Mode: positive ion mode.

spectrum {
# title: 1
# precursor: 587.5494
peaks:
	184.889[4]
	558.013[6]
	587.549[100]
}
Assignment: Composition C36H72N2NaO2+; not identified further. This ion alone may not settle the call. Elutes at 9.6 min.

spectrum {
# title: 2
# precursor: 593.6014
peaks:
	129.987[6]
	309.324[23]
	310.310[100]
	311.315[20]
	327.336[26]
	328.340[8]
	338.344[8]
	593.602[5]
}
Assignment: [M+H]+ of C38H76N2O2; probably CCCCCCCCCCCCCCCCCC(=O)NCCNC(=O)CCCCCCCCCCCCCCCCC or a near isomer. Class: Fatty Acyls. (p = 0.75). Elutes at 11.7 min.
Ranked candidates for C38H76N2O2 [M+H]+: 75% CCCCCCCCCCCCCCCCCC(=O)NCCNC(=O)CCCCCCCCCCCCCCCCC; 25% none of these
Fragment ions: 593.602 C38H77N2O2+ (precursor); 327.336 C20H43N2O+; 310.310 C20H40NO+; 309.324 C20H41N2+

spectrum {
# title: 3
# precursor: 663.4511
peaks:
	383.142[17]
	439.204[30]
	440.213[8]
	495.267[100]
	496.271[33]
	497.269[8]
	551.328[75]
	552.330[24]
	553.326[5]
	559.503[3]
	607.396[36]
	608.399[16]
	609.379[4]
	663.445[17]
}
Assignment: Ion formula probably C42H64O4P+. This ion alone may not settle the call. Elutes at 11.4 min.

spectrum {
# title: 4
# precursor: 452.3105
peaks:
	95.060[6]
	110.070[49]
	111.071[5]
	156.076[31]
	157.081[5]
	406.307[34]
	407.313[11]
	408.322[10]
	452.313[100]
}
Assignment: Fragments with one fitting formula: 156.076 C6H10N3O2+, 110.070 C5H8N3+, 95.060 C5H7N2+. Possible markers: 110.070 (histidine immonium). Elutes at 4.3 min.

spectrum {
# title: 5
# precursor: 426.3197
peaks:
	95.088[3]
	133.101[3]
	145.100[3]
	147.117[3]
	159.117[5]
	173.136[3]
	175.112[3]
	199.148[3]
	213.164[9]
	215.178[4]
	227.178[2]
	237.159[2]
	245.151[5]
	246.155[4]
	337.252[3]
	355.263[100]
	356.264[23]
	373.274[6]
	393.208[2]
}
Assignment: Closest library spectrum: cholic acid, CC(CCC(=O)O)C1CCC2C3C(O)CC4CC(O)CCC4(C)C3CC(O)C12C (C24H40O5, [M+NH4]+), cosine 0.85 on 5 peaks; too weak to name it. Elutes at 5.2 min.

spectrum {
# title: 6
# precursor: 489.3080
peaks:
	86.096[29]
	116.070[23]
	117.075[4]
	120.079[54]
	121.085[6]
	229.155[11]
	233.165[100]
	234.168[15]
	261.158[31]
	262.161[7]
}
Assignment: Composition C26H41N4O5+; not identified further. Class: Polypeptides. (p = 1.00). Elutes at 4.2 min.
Fragment ions: 261.158 C15H21N2O2+; 229.155 C11H21N2O3+; 120.079 C8H10N+; 116.070 C5H10NO2+; 86.096 C5H12N+

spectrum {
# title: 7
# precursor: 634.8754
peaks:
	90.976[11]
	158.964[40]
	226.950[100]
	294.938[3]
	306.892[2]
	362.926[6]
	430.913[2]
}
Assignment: Likely inorganic or metal-containing ion. (p = 0.80). Elutes at 12.2 min.

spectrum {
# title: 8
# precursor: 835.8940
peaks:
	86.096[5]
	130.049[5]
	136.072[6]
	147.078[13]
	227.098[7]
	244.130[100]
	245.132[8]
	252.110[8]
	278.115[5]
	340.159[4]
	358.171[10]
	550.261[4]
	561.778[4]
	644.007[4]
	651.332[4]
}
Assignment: Fragments with one fitting formula: 130.049 C5H8NO3+, 86.096 C5H12N+. Elutes at 3.0 min.

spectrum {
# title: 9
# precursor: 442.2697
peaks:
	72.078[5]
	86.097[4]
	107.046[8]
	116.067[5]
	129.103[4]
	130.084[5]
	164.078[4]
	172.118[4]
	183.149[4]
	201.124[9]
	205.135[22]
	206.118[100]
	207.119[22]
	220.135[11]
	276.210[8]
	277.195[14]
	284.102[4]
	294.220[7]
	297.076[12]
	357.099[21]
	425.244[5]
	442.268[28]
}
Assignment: Composition C25H36N3O4+; not identified further. This scan alone may not settle the call. Elutes at 3.1 min.

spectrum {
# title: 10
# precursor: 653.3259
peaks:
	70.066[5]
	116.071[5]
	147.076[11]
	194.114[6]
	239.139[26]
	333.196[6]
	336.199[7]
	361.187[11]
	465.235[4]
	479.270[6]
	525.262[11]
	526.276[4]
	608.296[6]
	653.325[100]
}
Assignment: Fragments with one fitting formula: 147.076 C5H11N2O3+, 116.071 C5H10NO2+. Elutes at 3.3 min.

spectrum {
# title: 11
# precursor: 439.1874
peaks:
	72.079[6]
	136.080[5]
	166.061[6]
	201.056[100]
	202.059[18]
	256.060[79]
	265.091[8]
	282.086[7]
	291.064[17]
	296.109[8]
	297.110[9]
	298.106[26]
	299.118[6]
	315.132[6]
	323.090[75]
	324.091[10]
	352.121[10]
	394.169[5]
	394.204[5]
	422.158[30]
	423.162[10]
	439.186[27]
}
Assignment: Likely formula C24H26N2O6 ([M+H]+, ion C24H27N2O6+). (p = 0.85). Elutes at 3.3 min.
Fragment ions: 439.186 C24H27N2O6+ (precursor); 422.158 C24H24NO6+ loss of NH3; 323.090 C19H15O5+; 315.132 C17H19N2O4+; 298.106 C17H16NO4+; 297.110 C18H17O4+; 291.064 C18H11O4+; 256.060 C14H10NO4+

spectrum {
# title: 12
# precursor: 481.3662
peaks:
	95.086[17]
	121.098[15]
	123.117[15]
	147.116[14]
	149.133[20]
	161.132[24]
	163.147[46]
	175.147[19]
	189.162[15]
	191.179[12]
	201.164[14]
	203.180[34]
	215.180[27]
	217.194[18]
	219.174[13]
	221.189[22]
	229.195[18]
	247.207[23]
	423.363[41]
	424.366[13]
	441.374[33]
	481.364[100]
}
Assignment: Likely formula C30H50O3 ([M+Na]+, ion C30H50NaO3+). (p = 0.86). Elutes at 7.3 min.
Fragment ions: 481.364 C30H50NaO3+ (precursor); 221.189 C15H25O+; 219.174 C15H23O+; 217.194 C16H25+; 191.179 C14H23+; 175.147 C13H19+; 163.147 C12H19+; 161.132 C12H17+; 149.133 C11H17+; 147.116 C11H15+; 123.117 C9H15+; 95.086 C7H11+

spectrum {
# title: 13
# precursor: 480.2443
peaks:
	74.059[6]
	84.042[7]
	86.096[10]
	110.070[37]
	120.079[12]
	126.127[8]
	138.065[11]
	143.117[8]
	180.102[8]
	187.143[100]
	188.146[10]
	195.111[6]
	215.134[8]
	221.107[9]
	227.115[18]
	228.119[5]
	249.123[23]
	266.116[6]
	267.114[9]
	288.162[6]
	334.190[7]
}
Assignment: Fragments with one fitting formula: 143.117 C7H15N2O+, 126.127 C8H16N+, 110.070 C5H8N3+, 86.096 C5H12N+, 74.059 C3H8NO+. Possible markers: 110.070 (histidine immonium). Elutes at 3.5 min.

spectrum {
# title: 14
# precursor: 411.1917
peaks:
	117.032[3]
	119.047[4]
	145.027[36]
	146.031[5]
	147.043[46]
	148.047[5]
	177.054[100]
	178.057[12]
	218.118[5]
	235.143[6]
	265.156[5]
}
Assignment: [M+H]+ of C23H26N2O5, probably COc1cc(C=CC(=O)NCCCCNC(=O)C=Cc2ccc(O)cc2)ccc1O. Class: Cinnamic acids and derivatives. (p = 0.72). Elutes at 4.0 min.
Ranked candidates for C23H26N2O5 [M+H]+: 72% COc1cc(C=CC(=O)NCCCCNC(=O)C=Cc2ccc(O)cc2)ccc1O; 4% Coumaroyl feruloylputrescine, COc1cc(C=CC(=O)N(CCCCN)C(=O)C=Cc2ccc(O)cc2)ccc1O; 24% none of these
Fragment ions: 235.143 C13H19N2O2+ (piece *NCCCCNC(=O)C=Cc1ccc(O)cc1); 177.054 C10H9O3+ feruloyl acylium; 147.043 C9H7O2+ coumaroyl acylium; 145.027 C9H5O2+

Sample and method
Species: Mus musculus
Acquired on: maXis
Latitude and longitude as deposited: 34.15 N, 118.14 W
Time: post-injection day 1
Treatment: control (no stimulation)
Material: fecal pellet
Extract: 50% methanol
Method: C18 UHPLC maXis positive
Genotype: TH-Cre
Title: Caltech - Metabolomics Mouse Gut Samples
Tags: mouse, fecal, cecum
